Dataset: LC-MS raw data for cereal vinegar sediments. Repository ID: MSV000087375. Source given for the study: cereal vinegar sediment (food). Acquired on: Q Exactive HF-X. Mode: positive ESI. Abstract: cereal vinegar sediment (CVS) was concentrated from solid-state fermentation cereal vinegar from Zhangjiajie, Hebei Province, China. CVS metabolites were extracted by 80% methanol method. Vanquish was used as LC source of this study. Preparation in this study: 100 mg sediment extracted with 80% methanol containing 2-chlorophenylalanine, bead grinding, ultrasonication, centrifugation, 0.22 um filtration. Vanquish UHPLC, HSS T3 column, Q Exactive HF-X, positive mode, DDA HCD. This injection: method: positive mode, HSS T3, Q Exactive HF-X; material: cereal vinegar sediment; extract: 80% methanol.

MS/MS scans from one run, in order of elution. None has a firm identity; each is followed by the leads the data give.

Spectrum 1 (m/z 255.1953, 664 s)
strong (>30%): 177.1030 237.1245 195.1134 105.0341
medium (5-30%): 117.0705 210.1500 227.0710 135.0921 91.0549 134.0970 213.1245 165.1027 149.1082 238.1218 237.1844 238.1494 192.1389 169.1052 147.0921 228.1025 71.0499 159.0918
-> The ion is C15H27O3+. Another ion of the same compound would help confirm this. Some main peaks are unassigned, so the spectrum may be mixed.

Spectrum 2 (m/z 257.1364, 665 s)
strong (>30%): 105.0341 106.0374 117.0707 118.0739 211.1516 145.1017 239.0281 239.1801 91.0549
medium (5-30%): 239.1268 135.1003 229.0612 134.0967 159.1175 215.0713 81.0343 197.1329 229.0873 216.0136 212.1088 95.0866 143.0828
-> Tentative composition C16H18NO2+. The selected precursor is its M+1 isotope peak.

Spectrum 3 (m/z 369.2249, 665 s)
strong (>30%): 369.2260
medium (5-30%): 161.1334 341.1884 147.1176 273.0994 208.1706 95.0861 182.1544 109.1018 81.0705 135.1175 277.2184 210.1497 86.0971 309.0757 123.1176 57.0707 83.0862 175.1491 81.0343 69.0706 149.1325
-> Fragments with one fitting formula: 161.1334 C12H17+, 147.1176 C11H15+, 135.1175 C10H15+, 123.1176 C9H15+, 109.1018 C8H13+, 95.0861 C7H11+, 86.0971 C5H12N+, 83.0862 C6H11+, 81.0705 C6H9+, 81.0343 C5H5O+, 69.0706 C5H9+, 57.0707 C4H9+. Commonly read as 86.0971 (leucine or isoleucine immonium), though other structures fit.

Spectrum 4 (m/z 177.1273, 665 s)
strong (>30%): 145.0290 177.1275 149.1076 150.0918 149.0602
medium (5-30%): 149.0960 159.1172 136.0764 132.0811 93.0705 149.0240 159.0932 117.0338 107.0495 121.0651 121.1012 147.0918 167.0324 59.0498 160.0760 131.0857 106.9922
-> Tentative composition C12H17O+.

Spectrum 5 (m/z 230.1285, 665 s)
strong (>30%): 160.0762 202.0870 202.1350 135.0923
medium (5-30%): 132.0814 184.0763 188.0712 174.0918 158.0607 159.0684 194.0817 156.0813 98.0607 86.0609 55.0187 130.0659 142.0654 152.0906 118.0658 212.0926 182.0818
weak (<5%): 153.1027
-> Precursor loses CO to 202.1350. Fragments with one fitting formula: 156.0813 C11H10N+, 142.0654 C10H8N+, 135.0923 C8H11N2+, 132.0814 C9H10N+, 130.0659 C9H8N+, 118.0658 C8H8N+, 98.0607 C5H8NO+, 86.0609 C4H8NO+, 55.0187 C3H3O+.

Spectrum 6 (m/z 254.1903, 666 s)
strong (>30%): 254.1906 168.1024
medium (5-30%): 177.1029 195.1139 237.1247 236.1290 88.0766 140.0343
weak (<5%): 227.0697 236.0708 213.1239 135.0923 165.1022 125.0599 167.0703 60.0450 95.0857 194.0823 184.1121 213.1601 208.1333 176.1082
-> Fragments with one fitting formula: 95.0857 C7H11+.

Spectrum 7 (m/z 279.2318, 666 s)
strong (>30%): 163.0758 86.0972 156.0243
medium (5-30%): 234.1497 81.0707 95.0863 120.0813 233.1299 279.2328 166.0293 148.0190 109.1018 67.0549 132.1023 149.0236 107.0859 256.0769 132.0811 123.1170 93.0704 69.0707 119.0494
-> Fragments with one fitting formula: 123.1170 C9H15+, 109.1018 C8H13+, 107.0859 C8H11+, 95.0863 C7H11+, 93.0704 C7H9+, 86.0972 C5H12N+, 81.0707 C6H9+, 69.0707 C5H9+, 67.0549 C5H7+. Commonly read as 86.0972 (leucine or isoleucine immonium), though other structures fit.

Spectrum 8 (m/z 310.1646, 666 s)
strong (>30%): 163.0760 [C10H11O2+]
medium (5-30%): 162.0346 264.1597 [C15H22NO3+ loss of CH2O2] 156.0241 282.0858 275.2009 86.0972 [C5H12N+] 107.0860 [C8H11+] 109.1019 [C8H13+] 207.1130 81.0705 [C6H9+] 195.1121 153.0915 [C9H13O2+] 220.9079 269.0982 196.0962 220.8869 292.1961 135.0807 [C9H11O+] 268.9236 69.0703 [C5H9+] 107.0350 [C3H7O4+]
-> Tentative composition C16H24NO5+. Confidence 0.78.

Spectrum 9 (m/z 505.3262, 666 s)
strong (>30%): 439.2972 [C27H39N2O3+ loss of CH6O3] 150.0918 [C9H12NO+] 70.0660 [C4H8N+]
medium (5-30%): 151.0755 [C9H11O2+] 344.2585 81.0704 [C6H9+] 342.2432 [C22H32NO2+] 451.2988 [C28H39N2O3+ loss of 3 H2O] 163.0753 [C10H11O2+] 123.1176 [C9H15+] 180.1019 [C10H14NO2+] 81.0344 [C5H5O+] 100.8507 107.0855 [C8H11+] 175.1128 [C12H15O+] 107.0486 306.1155 70.9668 255.1721 [C13H23N2O3+] 216.1034 [C13H14NO2+] 86.0967 [C5H12N+]
-> Tentative composition C28H45N2O6+. Another ion of the same compound would help confirm this. Confidence 0.51.

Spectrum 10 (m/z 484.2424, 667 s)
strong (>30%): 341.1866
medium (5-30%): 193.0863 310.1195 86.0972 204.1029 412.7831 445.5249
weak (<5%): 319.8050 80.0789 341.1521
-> Candidate ion formulas, none certain: C22H40NNaO7P+ (74% of fragment height). Fragments with one fitting formula: 86.0972 C5H12N+.

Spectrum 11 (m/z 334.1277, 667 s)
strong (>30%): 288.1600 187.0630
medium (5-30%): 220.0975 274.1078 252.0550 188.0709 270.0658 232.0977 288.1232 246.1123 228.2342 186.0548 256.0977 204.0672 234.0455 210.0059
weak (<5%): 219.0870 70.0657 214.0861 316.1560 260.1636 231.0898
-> Precursor loses C2H4O2 to 274.1078, C6H10O4 to 188.0709.

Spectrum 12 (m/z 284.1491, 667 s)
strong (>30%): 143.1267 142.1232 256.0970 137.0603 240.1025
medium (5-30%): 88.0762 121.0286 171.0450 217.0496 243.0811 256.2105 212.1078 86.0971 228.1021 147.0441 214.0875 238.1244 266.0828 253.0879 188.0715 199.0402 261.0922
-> Fragments with one fitting formula: 142.1232 C8H16NO+, 88.0762 C4H10NO+, 86.0971 C5H12N+. Commonly read as 86.0971 (leucine or isoleucine immonium), though other structures fit.

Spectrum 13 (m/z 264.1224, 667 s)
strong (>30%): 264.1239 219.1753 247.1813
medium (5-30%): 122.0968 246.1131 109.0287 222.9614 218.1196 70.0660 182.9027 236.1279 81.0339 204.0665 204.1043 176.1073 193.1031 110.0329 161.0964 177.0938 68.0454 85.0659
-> Precursor loses H2O to 246.1131, CO to 236.1279. Fragments with one fitting formula: 122.0968 C8H12N+, 109.0287 C6H5O2+, 81.0339 C5H5O+.

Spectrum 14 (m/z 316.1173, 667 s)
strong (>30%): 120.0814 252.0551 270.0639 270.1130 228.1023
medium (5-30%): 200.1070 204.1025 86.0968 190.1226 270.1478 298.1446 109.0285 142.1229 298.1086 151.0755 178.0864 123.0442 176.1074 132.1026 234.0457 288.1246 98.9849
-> Precursor loses H2O to 298.1086, CO to 288.1246, CH2O2 to 270.1130. Fragments with one fitting formula: 142.1229 C8H16NO+, 132.1026 C6H14NO2+, 123.0442 C7H7O2+, 120.0814 C8H10N+, 109.0285 C6H5O2+, 86.0968 C5H12N+. Commonly read as 120.0814 (phenylalanine immonium), 86.0968 (leucine or isoleucine immonium), though other structures fit.

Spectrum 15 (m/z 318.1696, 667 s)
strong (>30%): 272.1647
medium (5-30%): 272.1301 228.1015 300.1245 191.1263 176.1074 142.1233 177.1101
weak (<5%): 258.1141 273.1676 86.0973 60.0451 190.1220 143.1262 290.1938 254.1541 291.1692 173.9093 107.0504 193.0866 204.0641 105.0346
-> The ion is C18H24NO4+.

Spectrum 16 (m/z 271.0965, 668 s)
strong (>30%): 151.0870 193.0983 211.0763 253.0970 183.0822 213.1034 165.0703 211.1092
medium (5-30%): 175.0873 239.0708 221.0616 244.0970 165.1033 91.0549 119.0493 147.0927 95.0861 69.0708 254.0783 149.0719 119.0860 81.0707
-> Precursor loses CH4O to 239.0708, C2H4O2 to 211.0763. Fragments with one fitting formula: 165.1033 C9H13N2O+, 151.0870 C8H11N2O+, 147.0927 C9H11N2+, 119.0860 C9H11+, 95.0861 C7H11+, 91.0549 C7H7+, 81.0707 C6H9+, 69.0708 C5H9+. Commonly read as 91.0549 (benzyl or tropylium), though other structures fit.

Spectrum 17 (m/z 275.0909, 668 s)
strong (>30%): 133.1017 147.1172 119.0862 [C9H11+] 105.0705 [C8H9+] 257.1908 107.0861 [C8H11+] 81.0705 [C6H9+] 145.1018 [C11H13+] 159.1177 [C12H15+] 95.0862 [C7H11+] 93.0706 [C7H9+] 131.0861 [C10H11+]
medium (5-30%): 91.0551 [C7H7+] 161.1330 69.0707 [C5H9+] 239.1805 121.1015 173.1325 67.0550 [C5H7+] 149.0966 55.0550 [C4H7+] 109.1017
-> Tentative composition C15H15O5+. This scan alone may not settle the call. Confidence 0.61.

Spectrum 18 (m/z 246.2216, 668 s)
strong (>30%): 246.2220 [C17H28N+ (precursor)] 86.0972 [C5H12N+] 178.1597 [C12H20N+ loss of C5H8] 200.1650
medium (5-30%): 132.1023 120.0813 [C8H10N+] 70.0660 [C4H8N+] 121.0848 200.1085 124.0874 71.0694 69.0706 [C5H9+] 204.1028 176.9732 229.1444 204.0750
weak (<5%): 219.1500 121.0650 200.0716 72.0814 [C4H10N+] 228.1224 218.1375
-> Tentative composition C17H28N+. Confidence 0.80.

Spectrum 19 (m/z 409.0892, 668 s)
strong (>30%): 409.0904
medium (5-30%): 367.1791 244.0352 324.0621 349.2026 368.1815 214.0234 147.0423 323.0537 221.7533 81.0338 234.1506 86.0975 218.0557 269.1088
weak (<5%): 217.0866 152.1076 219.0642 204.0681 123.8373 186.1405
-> Fragments with one fitting formula: 152.1076 C9H14NO+, 81.0338 C5H5O+.

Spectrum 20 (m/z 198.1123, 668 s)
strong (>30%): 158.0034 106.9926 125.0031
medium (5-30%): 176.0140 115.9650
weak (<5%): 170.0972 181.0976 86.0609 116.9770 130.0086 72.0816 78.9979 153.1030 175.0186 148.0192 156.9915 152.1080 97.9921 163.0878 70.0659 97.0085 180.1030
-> Tentative composition C10H16NO3+. May be an in-source fragment.

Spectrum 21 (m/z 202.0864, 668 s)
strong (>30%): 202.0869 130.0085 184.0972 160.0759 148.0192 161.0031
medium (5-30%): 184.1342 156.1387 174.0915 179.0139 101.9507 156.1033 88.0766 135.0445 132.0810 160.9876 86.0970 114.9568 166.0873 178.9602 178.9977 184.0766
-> Tentative composition C12H12NO2+. This spectrum alone may not be enough to confirm it.

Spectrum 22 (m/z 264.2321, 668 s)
strong (>30%): 219.1751 [C15H23O+ loss of C2H7N] 247.1812
medium (5-30%): 246.1131 220.1787
weak (<5%): 122.0969 [C8H12N+] 222.9618 109.0289 81.0704 95.0861 218.1178
-> Tentative composition C17H30NO+. Likely class: Benzene and substituted derivatives. Confidence 0.66.
